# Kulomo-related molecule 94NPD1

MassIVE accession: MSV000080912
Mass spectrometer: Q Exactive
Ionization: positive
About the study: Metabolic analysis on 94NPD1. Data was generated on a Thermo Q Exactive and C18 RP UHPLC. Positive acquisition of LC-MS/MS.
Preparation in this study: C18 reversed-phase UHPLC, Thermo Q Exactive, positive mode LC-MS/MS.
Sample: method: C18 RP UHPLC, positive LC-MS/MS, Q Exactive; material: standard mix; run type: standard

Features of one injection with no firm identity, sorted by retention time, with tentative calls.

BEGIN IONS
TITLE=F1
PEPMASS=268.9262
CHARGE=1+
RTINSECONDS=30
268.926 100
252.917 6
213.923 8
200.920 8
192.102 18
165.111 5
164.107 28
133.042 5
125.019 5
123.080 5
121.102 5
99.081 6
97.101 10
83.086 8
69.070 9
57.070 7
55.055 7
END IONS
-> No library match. No confident formula. Low-mass fragments fit 57.070 C4H9+, 55.055 C4H7+.

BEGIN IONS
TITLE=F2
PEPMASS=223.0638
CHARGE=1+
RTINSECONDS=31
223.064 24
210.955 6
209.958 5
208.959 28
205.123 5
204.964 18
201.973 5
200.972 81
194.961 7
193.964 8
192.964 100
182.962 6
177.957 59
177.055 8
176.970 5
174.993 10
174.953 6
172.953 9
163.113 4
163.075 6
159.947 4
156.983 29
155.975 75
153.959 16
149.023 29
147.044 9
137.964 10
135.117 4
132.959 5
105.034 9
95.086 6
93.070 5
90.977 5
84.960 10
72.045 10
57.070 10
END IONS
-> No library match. No confident formula. Low-mass fragments fit 95.086 C7H11+, 57.070 C4H9+.

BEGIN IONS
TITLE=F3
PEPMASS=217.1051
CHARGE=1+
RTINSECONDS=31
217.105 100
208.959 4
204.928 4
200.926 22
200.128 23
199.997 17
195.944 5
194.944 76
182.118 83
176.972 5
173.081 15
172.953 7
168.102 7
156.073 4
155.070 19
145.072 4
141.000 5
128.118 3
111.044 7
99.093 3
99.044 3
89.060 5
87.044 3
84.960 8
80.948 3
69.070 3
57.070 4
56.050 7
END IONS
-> Reads as inorganic or metal-containing ion. This scan alone may not settle the call.

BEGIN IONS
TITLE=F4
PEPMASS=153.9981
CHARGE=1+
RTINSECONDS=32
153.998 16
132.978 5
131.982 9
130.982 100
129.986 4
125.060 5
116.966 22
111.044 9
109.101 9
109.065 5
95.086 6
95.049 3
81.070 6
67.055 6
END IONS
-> Reads as inorganic or metal-containing ion. This scan alone may not settle the call.

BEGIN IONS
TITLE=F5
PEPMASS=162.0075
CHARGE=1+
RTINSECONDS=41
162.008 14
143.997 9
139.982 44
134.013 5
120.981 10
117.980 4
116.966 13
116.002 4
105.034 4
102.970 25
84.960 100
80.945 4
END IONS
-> Reads as inorganic or metal-containing ion.

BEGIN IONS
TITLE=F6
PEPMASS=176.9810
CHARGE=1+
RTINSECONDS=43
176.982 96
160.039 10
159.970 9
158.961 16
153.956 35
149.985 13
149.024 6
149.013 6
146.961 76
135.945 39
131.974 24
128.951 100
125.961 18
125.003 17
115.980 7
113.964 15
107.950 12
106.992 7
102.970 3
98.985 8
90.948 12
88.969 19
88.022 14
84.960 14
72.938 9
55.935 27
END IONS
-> Reads as inorganic or metal-containing ion.

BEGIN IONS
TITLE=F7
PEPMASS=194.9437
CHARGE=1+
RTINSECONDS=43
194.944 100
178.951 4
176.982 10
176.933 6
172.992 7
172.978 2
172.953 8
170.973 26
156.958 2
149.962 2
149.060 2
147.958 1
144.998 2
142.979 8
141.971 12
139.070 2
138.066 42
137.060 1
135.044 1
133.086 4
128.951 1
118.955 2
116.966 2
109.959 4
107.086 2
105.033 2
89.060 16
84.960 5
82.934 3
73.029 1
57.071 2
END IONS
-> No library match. No confident formula. Neutral losses: H2O to 176.933.

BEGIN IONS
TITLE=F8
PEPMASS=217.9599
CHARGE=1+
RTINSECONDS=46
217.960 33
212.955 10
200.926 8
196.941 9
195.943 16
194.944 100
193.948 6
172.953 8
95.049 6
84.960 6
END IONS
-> Reads as inorganic or metal-containing ion.

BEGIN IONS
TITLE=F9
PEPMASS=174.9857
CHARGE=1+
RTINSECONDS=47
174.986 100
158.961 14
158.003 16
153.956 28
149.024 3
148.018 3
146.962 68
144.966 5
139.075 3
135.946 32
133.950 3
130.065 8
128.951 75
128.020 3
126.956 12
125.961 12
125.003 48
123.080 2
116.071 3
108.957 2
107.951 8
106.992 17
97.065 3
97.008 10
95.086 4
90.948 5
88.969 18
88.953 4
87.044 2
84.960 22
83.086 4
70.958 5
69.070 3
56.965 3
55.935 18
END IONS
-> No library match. No confident formula.

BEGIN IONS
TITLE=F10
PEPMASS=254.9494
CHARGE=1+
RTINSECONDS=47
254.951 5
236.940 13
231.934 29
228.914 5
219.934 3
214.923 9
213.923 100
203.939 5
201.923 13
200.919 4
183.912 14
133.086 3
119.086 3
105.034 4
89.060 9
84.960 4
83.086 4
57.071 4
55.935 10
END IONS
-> Reads as inorganic or metal-containing ion.

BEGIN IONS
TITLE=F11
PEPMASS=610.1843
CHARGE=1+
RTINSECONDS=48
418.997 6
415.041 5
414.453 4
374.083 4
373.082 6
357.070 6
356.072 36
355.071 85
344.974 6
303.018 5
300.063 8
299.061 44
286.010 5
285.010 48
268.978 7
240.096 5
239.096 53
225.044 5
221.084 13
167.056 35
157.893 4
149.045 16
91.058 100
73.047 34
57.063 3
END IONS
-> Reads as siloxane background ion.

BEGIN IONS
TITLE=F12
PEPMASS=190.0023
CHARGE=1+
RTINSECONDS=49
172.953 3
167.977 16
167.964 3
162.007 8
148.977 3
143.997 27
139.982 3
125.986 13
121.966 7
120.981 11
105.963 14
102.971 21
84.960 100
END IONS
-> Reads as inorganic or metal-containing ion.

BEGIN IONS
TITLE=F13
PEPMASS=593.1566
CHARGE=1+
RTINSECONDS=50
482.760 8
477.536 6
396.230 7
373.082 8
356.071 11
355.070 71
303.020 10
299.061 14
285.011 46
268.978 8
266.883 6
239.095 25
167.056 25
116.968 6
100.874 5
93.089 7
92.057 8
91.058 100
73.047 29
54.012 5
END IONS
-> Reads as siloxane background ion.

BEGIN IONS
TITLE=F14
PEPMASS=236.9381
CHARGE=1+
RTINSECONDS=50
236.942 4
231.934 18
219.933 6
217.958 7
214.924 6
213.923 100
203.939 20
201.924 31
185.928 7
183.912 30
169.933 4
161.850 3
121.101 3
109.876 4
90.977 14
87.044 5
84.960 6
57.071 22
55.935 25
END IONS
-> Reads as inorganic or metal-containing ion.

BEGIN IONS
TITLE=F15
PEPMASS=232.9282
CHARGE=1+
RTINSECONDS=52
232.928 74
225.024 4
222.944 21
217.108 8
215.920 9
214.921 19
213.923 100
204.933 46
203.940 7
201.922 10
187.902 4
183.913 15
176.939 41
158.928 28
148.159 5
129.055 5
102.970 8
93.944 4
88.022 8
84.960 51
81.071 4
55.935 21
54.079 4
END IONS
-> Reads as inorganic or metal-containing ion.
